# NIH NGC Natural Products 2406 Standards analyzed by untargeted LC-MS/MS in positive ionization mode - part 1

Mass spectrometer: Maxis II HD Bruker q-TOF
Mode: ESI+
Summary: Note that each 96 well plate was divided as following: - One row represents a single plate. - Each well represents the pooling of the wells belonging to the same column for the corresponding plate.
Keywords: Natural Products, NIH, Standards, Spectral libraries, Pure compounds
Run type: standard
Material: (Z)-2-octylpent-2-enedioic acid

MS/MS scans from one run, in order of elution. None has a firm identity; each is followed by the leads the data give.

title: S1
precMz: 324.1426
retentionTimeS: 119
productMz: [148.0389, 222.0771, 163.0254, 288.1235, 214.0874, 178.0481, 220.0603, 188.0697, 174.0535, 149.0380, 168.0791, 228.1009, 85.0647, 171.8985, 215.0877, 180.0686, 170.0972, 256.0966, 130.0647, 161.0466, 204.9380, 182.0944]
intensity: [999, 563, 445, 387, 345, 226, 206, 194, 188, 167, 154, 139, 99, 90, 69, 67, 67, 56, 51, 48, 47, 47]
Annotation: Mass differences fit 2 H2O to 288.1235. Composition C16H22NO6+; not identified further. Class: Organooxygen compounds.
Candidates for C16H18O6 [M+NH4]+, with the chance of each: [IIN-based: Match], CC1CCCC2OC2C(=O)c2c(O)cc(O)cc2CC(=O)O1 0.30 | something else 0.70

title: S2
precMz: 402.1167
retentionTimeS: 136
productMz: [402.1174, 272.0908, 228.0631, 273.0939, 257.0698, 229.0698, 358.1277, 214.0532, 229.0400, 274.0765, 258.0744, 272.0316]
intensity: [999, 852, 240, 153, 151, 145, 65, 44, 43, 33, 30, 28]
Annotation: Best ion formula, uncertain: C20H20NO8+.
Candidates for C20H19NO8 [M+H]+, with the chance of each: COc1ccc(N2C(=O)C3C4C=CC(C(OC(C)=O)OC(C)=O)(O4)C3C2=O)cc1 0.18 | COc1cc(OC2OCC(=O)C(O)C2O)c(OC)c2c1-c1nccc(C)c1C2=O (in silico) 0.11 | something else 0.71

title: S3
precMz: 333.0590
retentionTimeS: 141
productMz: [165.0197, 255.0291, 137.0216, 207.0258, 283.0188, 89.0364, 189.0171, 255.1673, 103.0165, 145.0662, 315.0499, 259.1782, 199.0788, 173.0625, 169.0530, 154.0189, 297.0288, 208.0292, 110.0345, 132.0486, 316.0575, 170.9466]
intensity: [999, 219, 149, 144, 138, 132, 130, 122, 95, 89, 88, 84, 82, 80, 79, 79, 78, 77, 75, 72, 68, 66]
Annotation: Ion C16H13O8+, likely [M+H]+ of C16H12O8; structure open.
Candidates for C16H12O8 [M+H]+, with the chance of each: COC(=O)c1cc(O)c(C(=O)c2c(O)cccc2C(=O)O)c(O)c1 0.45 | something else 0.55

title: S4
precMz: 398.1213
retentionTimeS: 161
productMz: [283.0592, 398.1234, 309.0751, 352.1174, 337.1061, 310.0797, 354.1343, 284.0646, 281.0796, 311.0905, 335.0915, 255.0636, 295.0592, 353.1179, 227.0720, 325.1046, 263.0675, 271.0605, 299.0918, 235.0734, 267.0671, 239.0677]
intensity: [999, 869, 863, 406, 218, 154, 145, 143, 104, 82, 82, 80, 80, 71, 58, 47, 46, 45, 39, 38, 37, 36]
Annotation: Mass differences fit CO2 to 354.1343, CH2O2 to 352.1174. Best ion formula, uncertain: C21H20NO7+.

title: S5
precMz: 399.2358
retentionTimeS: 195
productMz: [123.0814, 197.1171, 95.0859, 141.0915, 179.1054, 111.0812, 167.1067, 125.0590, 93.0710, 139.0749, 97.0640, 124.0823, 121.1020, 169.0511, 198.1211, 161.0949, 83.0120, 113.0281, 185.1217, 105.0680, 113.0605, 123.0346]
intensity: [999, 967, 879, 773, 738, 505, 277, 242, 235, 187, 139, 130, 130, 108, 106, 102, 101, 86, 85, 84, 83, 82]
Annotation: Ion C21H35O7+, likely [M+H]+ of C21H34O7; structure open.

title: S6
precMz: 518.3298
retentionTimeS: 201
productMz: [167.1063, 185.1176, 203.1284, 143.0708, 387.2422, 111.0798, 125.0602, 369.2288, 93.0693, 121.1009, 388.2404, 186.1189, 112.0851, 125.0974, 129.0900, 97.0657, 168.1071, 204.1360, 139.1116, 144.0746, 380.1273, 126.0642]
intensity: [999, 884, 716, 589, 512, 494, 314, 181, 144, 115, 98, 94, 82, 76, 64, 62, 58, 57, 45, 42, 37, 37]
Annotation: Best ion formula, uncertain: C26H49NO7P+. A better scan would help confirm this.

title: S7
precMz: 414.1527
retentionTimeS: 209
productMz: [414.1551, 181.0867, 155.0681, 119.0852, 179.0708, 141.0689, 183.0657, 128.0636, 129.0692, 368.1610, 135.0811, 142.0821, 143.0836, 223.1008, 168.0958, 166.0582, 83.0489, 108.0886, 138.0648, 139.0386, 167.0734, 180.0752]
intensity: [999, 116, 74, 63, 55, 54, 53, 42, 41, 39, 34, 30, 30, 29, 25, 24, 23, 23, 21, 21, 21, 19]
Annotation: Best ion formula, uncertain: C22H24NO7+. A better scan would help confirm this.

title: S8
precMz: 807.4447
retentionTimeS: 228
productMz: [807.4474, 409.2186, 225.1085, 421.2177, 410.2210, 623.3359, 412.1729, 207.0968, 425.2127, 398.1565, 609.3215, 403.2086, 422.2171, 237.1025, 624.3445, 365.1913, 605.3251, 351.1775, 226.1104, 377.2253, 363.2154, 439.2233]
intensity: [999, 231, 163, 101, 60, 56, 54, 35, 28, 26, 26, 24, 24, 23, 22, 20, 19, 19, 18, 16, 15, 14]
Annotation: Best ion formula, uncertain: C41H68NaO14+.

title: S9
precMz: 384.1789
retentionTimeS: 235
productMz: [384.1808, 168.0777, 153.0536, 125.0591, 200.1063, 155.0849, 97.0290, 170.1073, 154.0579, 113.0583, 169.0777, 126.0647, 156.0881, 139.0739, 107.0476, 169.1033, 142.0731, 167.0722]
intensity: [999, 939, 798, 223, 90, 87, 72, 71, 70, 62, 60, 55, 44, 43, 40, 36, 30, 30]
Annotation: Best ion formula, uncertain: C22H26NO5+.

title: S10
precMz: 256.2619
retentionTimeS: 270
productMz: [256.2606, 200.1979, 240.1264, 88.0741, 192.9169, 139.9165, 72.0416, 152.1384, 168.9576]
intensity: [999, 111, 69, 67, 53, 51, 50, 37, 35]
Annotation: Mass differences fit C4H8 to 200.1979. Best ion formula, uncertain: C16H34NO+. A better scan would help confirm this.
